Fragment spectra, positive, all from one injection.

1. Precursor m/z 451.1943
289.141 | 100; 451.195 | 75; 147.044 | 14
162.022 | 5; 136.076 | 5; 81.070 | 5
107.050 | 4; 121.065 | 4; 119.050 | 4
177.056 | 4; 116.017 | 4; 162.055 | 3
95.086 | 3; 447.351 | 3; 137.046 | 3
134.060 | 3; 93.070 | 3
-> Tentative composition C21H32NaO9+. May be an in-source fragment. Estimated probability 0.60. Eluted at 556 s.
Fragment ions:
451.195: precursor
289.141: C15H22NaO4+
177.056: C10H9O3+
147.044: C9H7O2+
121.065: C8H9O+
119.050: C8H7O+
107.050: C7H7O+
81.070: C6H9+

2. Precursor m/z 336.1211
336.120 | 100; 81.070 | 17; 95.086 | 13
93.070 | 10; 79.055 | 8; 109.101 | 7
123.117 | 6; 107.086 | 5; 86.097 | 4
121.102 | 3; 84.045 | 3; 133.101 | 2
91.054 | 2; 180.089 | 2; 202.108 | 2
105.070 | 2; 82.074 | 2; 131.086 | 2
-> Likely feruloyltyramine, COc1cc(C=CC(=O)NCCc2ccc(O)cc2)ccc1O (C18H19NO4, [M+Na]+). This ion alone may not settle the call. Estimated probability 0.85. Eluted at 563 s.
Fragment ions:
336.120: precursor
133.101: C10H13+
131.086: C10H11+
123.117: C9H15+
121.102: C9H13+
109.101: C8H13+
107.086: C8H11+
105.070: C8H9+
95.086: C7H11+
93.070: C7H9+
91.054: C7H7+ benzyl/tropylium
86.097: C5H12N+
84.045: C4H6NO+
81.070: C6H9+
79.055: C6H7+

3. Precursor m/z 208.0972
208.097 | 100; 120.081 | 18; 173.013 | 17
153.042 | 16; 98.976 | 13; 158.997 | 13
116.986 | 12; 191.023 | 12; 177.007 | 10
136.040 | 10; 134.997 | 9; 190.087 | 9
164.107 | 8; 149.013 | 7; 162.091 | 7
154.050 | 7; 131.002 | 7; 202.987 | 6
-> Tentative composition C11H14NO3+. Estimated probability 0.69. Eluted at 565 s.
Fragment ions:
208.097: precursor
190.087: C11H12NO2+
164.107: C10H14NO+
162.091: C10H12NO+
154.050: C7H8NO3+
153.042: C7H7NO3+•
136.040: C7H6NO2+
120.081: C8H10N+

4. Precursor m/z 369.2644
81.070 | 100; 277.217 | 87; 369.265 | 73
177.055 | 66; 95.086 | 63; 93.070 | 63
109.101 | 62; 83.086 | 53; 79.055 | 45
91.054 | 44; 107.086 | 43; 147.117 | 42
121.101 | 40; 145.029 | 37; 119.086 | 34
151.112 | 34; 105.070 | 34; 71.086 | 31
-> Tentative composition C21H37O5+. Estimated probability 0.80. Eluted at 571 s.
Fragment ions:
369.265: precursor
277.217: C18H29O2+
177.055: C10H9O3+
151.112: C10H15O+
147.117: C11H15+
145.029: C9H5O2+
121.101: C9H13+
119.086: C9H11+
109.101: C8H13+
107.086: C8H11+
105.070: C8H9+
95.086: C7H11+
93.070: C7H9+
91.054: C7H7+
83.086: C6H11+
81.070: C6H9+
79.055: C6H7+
71.086: C5H11+

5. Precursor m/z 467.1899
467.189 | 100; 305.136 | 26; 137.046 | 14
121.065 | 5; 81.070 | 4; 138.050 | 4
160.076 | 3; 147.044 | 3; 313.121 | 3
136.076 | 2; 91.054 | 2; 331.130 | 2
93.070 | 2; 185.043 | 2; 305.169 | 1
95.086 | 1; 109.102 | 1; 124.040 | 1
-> Tentative composition C21H32NaO10+. Estimated probability 0.80. Eluted at 578 s.
Fragment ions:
467.189: precursor
305.136: C15H22NaO5+
185.043: C6H10NaO5+
147.044: C9H7O2+
121.065: C8H9O+
109.102: C8H13+
95.086: C7H11+
93.070: C7H9+
91.054: C7H7+
81.070: C6H9+

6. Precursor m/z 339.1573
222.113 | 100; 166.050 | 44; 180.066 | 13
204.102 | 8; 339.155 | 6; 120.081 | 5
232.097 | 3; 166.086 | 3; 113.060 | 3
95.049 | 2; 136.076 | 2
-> Likely formula C16H22N2O6 ([M+H]+, ion C16H23N2O6+). Estimated probability 0.74. Eluted at 591 s.
Fragment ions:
339.155: precursor
222.113: C12H16NO3+
204.102: C12H14NO2+
180.066: C9H10NO3+
166.050: C8H8NO3+
120.081: C8H10N+
Structure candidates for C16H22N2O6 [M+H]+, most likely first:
CC(C)CC(Nc1cc(C(=O)O)ccc1O)C(=O)NC(C)C(=O)O (in silico), p=15%
something else, p=85%

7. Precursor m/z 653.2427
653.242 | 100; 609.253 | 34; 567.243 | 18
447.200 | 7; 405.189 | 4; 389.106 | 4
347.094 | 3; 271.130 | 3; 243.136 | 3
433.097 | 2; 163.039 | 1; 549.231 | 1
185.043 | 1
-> Tentative composition C29H42NaO15+. Estimated probability 0.65. Eluted at 626 s.
Fragment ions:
653.242: precursor
609.253: C28H42NaO13+
567.243: C26H40NaO12+
447.200: C22H32NaO8+
405.189: C20H30NaO7+
389.106: C14H22NaO11+
347.094: C12H20NaO10+
271.130: C15H20NaO3+
243.136: C14H20NaO2+

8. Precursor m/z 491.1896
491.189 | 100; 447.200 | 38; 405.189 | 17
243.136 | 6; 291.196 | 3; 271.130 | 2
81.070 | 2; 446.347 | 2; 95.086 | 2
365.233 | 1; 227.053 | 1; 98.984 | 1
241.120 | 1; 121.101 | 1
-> Likely formula C23H32O10 ([M+Na]+, ion C23H32NaO10+). Estimated probability 0.87. Eluted at 650 s.
Fragment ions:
491.189: precursor
447.200: C22H32NaO8+
405.189: C20H30NaO7+
291.196: C18H27O3+
271.130: C15H20NaO3+
243.136: C14H20NaO2+
81.070: C6H9+

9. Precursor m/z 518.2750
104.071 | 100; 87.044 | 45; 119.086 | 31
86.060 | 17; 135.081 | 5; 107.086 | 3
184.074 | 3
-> Tentative formulas, best first: C28H40NO8+ (score 0.87, explains 96%). If C28H40NO8+: fragments: 135.081 C9H11O+, 119.086 C9H11+, 87.044 C4H7O2+. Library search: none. Eluted at 676 s.

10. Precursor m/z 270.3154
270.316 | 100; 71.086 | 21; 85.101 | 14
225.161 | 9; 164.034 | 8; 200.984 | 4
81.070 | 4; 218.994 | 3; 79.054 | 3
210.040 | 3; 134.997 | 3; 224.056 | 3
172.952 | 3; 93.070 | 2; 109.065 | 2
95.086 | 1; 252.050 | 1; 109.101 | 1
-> Composition C18H40N+; not identified further. Eluted at 685 s.

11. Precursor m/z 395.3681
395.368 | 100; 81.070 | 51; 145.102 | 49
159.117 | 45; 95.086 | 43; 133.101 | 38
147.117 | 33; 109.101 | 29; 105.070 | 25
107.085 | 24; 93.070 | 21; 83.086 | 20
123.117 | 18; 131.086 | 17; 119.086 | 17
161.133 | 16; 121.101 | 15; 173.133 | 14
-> Likely formula C29H50O2 ([M+H-2H2O]+, ion C29H47+). Estimated probability 0.85. Eluted at 817 s.
Fragment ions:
395.368: precursor
173.133: C13H17+
161.133: C12H17+
159.117: C12H15+
147.117: C11H15+
145.102: C11H13+
133.101: C10H13+
131.086: C10H11+
123.117: C9H15+
121.101: C9H13+
119.086: C9H11+
109.101: C8H13+
107.085: C8H11+
105.070: C8H9+
95.086: C7H11+
93.070: C7H9+
83.086: C6H11+
81.070: C6H9+

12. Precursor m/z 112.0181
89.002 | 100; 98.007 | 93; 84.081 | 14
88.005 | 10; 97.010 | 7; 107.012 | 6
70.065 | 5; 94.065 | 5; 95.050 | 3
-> Formula: undetermined. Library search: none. Eluted at 843 s.

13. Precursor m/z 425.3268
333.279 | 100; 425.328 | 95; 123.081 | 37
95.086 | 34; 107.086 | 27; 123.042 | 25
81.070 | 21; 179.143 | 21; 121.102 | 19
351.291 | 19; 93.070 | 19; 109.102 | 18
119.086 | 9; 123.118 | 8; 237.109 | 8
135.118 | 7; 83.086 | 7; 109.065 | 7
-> Likely formula C25H44O5 ([M+H]+, ion C25H45O5+). Likely class: Fatty Acyls. Estimated probability 0.81. Eluted at 848 s.
Fragment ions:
425.328: precursor
351.291: C22H39O3+
333.279: C22H37O2+
179.143: C12H19O+
135.118: C10H15+
123.118: C9H15+
123.081: C8H11O+
121.102: C9H13+
119.086: C9H11+
109.102: C8H13+
109.065: C7H9O+
107.086: C8H11+
95.086: C7H11+
93.070: C7H9+
83.086: C6H11+
81.070: C6H9+
Structure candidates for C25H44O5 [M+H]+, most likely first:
CCCCCc1oc(CCCCCCCCCCC(=O)OCC(O)CO)c(C)c1C (in silico), p=8%
CCCCCc1oc(CCCCCCCCCCC(=O)OC(CO)CO)c(C)c1C (in silico), p=3%
something else, p=89%

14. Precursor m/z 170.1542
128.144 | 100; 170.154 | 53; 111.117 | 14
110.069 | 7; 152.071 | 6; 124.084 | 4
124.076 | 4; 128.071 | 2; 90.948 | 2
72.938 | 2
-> Likely formula C10H19NO ([M+H]+, ion C10H20NO+). A better scan would help confirm this. Estimated probability 0.79. Eluted at 852 s.
Fragment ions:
170.154: precursor
128.144: C8H18N+
111.117: C8H15+

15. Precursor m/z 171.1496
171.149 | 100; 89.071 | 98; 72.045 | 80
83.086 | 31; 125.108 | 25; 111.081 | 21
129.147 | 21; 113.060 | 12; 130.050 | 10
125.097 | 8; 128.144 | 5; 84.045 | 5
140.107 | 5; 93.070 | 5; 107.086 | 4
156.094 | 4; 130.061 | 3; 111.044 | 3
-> Tentatively 3-Cyclohexyl-1,1-dimethylurea, CN(C)C(=O)NC1CCCCC1 (C9H18N2O, [M+H]+). Estimated probability 0.62. Eluted at 852 s.
Fragment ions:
171.149: precursor
140.107: C8H14NO+
128.144: C8H18N+
125.108: C7H13N2+
125.097: C8H13O+
111.081: C7H11O+
107.086: C8H11+
93.070: C7H9+
89.071: C3H9N2O+
84.045: C4H6NO+
83.086: C6H11+
72.045: C3H6NO+
Structure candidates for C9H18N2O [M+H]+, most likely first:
3-Cyclohexyl-1,1-dimethylurea, CN(C)C(=O)NC1CCCCC1, p=62%
something else, p=38%

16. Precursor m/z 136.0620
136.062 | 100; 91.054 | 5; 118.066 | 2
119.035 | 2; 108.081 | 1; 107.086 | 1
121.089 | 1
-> Composition C5H6N5+; not identified further. Eluted at 855 s.

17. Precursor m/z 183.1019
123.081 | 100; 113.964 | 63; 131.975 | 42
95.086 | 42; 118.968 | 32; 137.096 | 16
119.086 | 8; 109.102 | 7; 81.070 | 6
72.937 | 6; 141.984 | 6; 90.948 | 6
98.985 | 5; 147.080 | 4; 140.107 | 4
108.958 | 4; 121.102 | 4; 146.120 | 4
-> Likely formula C10H14O3 ([M+H]+, ion C10H15O3+). Estimated probability 0.74. Eluted at 864 s.
Fragment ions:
147.080: C10H11O+
137.096: C9H13O+
123.081: C8H11O+
119.086: C9H11+
109.102: C8H13+
95.086: C7H11+
81.070: C6H9+
Structure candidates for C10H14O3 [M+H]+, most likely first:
methyl 2-(2,3-dimethyl-5-oxocyclopenten-1-yl)acetate, COC(=O)CC1=C(C)C(C)CC1=O, p=8%
methyl 2-(3,3-dimethyl-5-oxocyclopenten-1-yl)acetate, COC(=O)CC1=CC(C)(C)CC1=O, p=4%
methyl 2,6-dimethyl-4-oxocyclohex-2-ene-1-carboxylate, COC(=O)C1C(C)=CC(=O)CC1C, p=3%
something else, p=85%

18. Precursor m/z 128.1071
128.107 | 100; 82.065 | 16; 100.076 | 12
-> Composition C7H14NO+; not identified further. A better scan would help confirm this. Estimated probability 0.98. Eluted at 918 s.
Fragment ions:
128.107: precursor
100.076: C5H10NO+
82.065: C5H8N+

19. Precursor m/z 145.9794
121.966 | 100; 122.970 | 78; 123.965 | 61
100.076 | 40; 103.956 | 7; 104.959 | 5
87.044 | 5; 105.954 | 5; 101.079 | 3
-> Likely inorganic or metal-containing ion. Estimated probability 0.80. Eluted at 919 s.

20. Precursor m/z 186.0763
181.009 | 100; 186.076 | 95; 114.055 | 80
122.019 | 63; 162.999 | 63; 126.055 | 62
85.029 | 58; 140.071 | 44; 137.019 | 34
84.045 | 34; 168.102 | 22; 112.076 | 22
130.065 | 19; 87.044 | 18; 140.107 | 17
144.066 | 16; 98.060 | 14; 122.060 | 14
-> Composition C8H12NO4+; not identified further. Estimated probability 1.00. Eluted at 948 s.
Fragment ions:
186.076: precursor
144.066: C6H10NO3+
140.071: C7H10NO2+
126.055: C6H8NO2+
122.060: C7H8NO+
114.055: C5H8NO2+
112.076: C6H10NO+
98.060: C5H8NO+
87.044: C4H7O2+
85.029: C4H5O2+
84.045: C4H6NO+

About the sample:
Sample origin: Solanum lycopersicum
Mass spectrometer: Q Exactive
Sample: material: Endocarp; method: Scherzo column, positive ESI, Q Exactive; extract: methanol-water (1:1)
Project: Tomato Endophyte Positive Mode
Keywords: Tomato, Endophyte
